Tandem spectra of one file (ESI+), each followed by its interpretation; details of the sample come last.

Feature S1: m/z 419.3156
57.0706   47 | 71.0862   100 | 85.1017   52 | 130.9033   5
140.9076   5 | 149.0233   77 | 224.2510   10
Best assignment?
C26H43O4+; most likely C26H42O4 as [M+H]+. No structure assigned. Confidence 0.97. Observed at 25 s.
Chance of each structure for C26H42O4 [M+H]+: Diisononyl phthalate, CC(C)CCCCCCOC(=O)c1ccccc1C(=O)OCCCCCCC(C)C 30%; Bis(3,5,5-trimethylhexyl) phthalate, CC(CCOC(=O)c1ccccc1C(=O)OCCC(C)CC(C)(C)C)CC(C)(C)C 5%; bis(2,4-dimethylheptyl) benzene-1,2-dicarboxylate, CCCC(C)CC(C)COC(=O)c1ccccc1C(=O)OCC(C)CC(C)CCC 3%; none of these 62%
Peak assignments: 57.0706 C4H9+; 71.0862 C5H11+; 85.1017 C6H13+; 149.0233 C8H5O3+

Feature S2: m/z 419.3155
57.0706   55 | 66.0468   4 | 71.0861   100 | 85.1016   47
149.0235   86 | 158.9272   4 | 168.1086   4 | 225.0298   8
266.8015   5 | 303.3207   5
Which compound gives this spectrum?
C26H43O4+; most likely C26H42O4 as [M+H]+. No structure assigned. Class: Benzene and substituted derivatives. Confidence 0.97. Observed at 14 s.
Chance of each structure for C26H42O4 [M+H]+: Diisononyl phthalate, CC(C)CCCCCCOC(=O)c1ccccc1C(=O)OCCCCCCC(C)C 30%; Bis(3,5,5-trimethylhexyl) phthalate, CC(CCOC(=O)c1ccccc1C(=O)OCCC(C)CC(C)(C)C)CC(C)(C)C 5%; bis(2,4-dimethylheptyl) benzene-1,2-dicarboxylate, CCCC(C)CC(C)COC(=O)c1ccccc1C(=O)OCC(C)CC(C)CCC 3%; none of these 62%
Peak assignments: 57.0706 C4H9+; 71.0861 C5H11+; 85.1016 C6H13+; 149.0235 C8H5O3+

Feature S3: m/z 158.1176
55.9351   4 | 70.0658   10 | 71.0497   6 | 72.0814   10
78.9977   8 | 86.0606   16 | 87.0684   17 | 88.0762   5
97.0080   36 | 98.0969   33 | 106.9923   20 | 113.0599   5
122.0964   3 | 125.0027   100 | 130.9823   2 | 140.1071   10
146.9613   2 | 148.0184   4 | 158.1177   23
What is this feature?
C8H16NO2+; most likely C8H15NO2 as [M+H]+. No structure assigned. Much of the strong signal is not assigned to this ion. Observed at 29 s.

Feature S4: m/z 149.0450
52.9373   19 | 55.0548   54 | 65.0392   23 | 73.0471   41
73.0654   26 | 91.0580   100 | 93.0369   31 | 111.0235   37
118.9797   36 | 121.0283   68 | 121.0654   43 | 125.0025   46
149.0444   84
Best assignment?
Fragments with one fitting formula: 73.0654 C4H9O+. Observed at 19 s.

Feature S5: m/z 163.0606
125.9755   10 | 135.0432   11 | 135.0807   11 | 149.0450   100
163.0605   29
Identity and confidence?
Reads as siloxane background ion. Confidence 0.95. Observed at 25 s.

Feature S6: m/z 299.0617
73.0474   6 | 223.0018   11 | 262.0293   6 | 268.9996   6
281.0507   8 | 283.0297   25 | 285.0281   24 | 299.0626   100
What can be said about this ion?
Reads as metal adduct ion. Confidence 0.52. Observed at 20 s.

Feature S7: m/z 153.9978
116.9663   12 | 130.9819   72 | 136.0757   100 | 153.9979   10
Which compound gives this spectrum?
Reads as inorganic or metal-containing ion. Confidence 0.80. Observed at 15 s.

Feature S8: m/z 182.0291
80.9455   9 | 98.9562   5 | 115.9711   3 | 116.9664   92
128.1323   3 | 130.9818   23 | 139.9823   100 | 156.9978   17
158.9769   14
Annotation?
Reads as inorganic or metal-containing ion. Confidence 0.80. Observed at 15 s.

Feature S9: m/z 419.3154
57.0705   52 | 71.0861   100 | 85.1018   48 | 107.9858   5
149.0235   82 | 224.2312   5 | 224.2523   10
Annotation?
C26H43O4+; most likely C26H42O4 as [M+H]+. No structure assigned. Confidence 0.97. Observed at 31 s.
Chance of each structure for C26H42O4 [M+H]+: Diisononyl phthalate, CC(C)CCCCCCOC(=O)c1ccccc1C(=O)OCCCCCCC(C)C 30%; Bis(3,5,5-trimethylhexyl) phthalate, CC(CCOC(=O)c1ccccc1C(=O)OCCC(C)CC(C)(C)C)CC(C)(C)C 5%; bis(2,4-dimethylheptyl) benzene-1,2-dicarboxylate, CCCC(C)CC(C)COC(=O)c1ccccc1C(=O)OCC(C)CC(C)CCC 3%; none of these 62%
Peak assignments: 57.0705 C4H9+; 71.0861 C5H11+; 85.1018 C6H13+; 149.0235 C8H5O3+

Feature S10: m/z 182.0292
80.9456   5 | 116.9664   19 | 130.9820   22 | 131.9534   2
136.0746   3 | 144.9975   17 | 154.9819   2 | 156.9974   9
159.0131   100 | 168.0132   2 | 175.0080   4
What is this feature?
Reads as inorganic or metal-containing ion. This scan alone may not settle the call. Confidence 0.78. Observed at 20 s.

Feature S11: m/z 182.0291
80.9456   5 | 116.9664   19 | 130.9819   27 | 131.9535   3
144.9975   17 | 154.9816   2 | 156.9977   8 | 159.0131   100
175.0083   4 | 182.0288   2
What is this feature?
Reads as inorganic or metal-containing ion. This scan alone may not settle the call. Confidence 0.78. Observed at 31 s.

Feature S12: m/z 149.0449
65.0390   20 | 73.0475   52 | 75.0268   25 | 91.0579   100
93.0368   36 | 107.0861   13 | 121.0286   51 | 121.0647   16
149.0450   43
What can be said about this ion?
No confident match or formula. Observed at 30 s.

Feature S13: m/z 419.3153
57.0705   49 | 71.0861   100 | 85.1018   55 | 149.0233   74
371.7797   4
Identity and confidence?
C26H43O4+; most likely C26H42O4 as [M+H]+. No structure assigned. Confidence 0.98. Observed at 20 s.
Chance of each structure for C26H42O4 [M+H]+: Diisononyl phthalate, CC(C)CCCCCCOC(=O)c1ccccc1C(=O)OCCCCCCC(C)C 30%; Bis(3,5,5-trimethylhexyl) phthalate, CC(CCOC(=O)c1ccccc1C(=O)OCCC(C)CC(C)(C)C)CC(C)(C)C 5%; bis(2,4-dimethylheptyl) benzene-1,2-dicarboxylate, CCCC(C)CC(C)COC(=O)c1ccccc1C(=O)OCC(C)CC(C)CCC 3%; none of these 62%
Peak assignments: 57.0705 C4H9+; 71.0861 C5H11+; 85.1018 C6H13+; 149.0233 C8H5O3+

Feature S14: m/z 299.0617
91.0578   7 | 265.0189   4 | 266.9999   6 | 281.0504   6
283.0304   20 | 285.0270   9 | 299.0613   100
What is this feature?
Reads as metal adduct ion. Confidence 0.52. Observed at 30 s.

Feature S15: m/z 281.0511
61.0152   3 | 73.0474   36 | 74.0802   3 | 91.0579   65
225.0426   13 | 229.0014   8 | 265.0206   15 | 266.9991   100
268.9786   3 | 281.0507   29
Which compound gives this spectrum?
Reads as siloxane background ion. Confidence 0.95. Observed at 25 s.

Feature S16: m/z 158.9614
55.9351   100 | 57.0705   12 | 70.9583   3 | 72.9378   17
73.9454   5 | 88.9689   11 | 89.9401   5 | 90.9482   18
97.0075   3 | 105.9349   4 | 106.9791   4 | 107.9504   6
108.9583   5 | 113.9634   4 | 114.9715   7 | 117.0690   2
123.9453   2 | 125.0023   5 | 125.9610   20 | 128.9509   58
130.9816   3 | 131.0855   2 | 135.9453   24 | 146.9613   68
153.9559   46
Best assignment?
Reads as inorganic or metal-containing ion. Confidence 0.80. Observed at 14 s.

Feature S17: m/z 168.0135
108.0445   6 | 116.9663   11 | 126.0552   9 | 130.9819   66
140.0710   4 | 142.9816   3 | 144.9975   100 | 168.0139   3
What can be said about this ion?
Reads as inorganic or metal-containing ion. This scan alone may not settle the call. Confidence 0.78. Observed at 26 s.

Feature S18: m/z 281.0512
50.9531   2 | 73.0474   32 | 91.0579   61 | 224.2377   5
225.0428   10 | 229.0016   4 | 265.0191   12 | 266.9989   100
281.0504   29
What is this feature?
Reads as siloxane background ion. Confidence 0.95. Observed at 30 s.

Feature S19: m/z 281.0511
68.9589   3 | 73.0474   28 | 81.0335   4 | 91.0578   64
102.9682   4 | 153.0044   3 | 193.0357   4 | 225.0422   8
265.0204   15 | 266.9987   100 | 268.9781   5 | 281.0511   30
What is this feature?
Reads as siloxane background ion. Confidence 0.95. Observed at 19 s.

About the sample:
The study covers: Botrytis cinerea, Bacillus subtilis
Mass spectrometer: Q Exactive HF
Study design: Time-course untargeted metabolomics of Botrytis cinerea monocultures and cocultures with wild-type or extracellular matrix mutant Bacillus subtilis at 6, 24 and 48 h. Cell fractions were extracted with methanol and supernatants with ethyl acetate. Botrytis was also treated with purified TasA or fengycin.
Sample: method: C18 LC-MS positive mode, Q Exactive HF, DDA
Title: Botrytis-Bacillus - Interaction
Keywords: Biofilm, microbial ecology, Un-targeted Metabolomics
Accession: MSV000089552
